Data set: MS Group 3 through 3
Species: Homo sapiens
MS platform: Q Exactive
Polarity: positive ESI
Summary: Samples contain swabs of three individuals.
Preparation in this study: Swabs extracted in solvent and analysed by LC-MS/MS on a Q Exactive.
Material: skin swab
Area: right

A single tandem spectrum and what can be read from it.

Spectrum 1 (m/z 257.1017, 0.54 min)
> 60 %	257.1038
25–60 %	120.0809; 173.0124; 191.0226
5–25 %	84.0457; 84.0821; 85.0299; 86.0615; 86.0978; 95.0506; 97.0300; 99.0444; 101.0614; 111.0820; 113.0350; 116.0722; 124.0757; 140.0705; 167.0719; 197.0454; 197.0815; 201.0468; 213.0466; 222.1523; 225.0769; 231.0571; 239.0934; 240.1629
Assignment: Precursor loses CH4O to 225.0769, C2H4O2 to 197.0815. Fragments with one fitting formula: 140.0705 C7H10NO2+, 124.0757 C7H10NO+, 120.0809 C8H10N+, 113.0350 C4H5N2O2+, 99.0444 C5H7O2+. No formula scored well. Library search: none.
